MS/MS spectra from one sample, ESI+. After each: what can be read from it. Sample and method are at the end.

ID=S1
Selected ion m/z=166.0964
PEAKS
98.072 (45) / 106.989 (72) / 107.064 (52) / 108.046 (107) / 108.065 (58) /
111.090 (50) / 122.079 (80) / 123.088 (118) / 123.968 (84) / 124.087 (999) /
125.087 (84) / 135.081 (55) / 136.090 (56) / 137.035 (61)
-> Tentative composition C8H12N3O+. Observed at 11.2 min.
Assigned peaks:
124.087 C6H10N3+ (loss of C2H2O)
111.090 C6H11N2+ (loss of C2HNO)

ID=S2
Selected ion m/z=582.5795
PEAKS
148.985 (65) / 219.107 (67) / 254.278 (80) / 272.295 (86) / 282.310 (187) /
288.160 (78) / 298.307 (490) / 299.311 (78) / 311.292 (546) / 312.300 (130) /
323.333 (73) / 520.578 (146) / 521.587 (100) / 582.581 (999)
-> Tentatively the lipid Cer 37:0;O2 (C37H75NO3, [M+H]+). Observed at 11.1 min.
Assigned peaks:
582.581 precursor
520.578 C36H74N+ (loss of CH2O3)
311.292 C20H39O2+
298.307 C19H40NO+
272.295 C17H38NO+

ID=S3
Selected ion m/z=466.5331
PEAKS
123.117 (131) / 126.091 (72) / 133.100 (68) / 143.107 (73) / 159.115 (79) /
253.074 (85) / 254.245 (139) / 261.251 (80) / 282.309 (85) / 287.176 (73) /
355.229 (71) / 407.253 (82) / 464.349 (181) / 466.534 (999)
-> Tentative composition C32H68N+. A better scan would help confirm this. Observed at 10.9 min.

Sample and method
Species: Homo sapiens
Mass spectrometer: maXis
Sample metadata: dose: pH 6.5; clinical group: cystic fibrosis; treatment: culture in medium at set pH; material: cystic fibrosis sputum
Project: WinCF pH Experiment Dec 2015
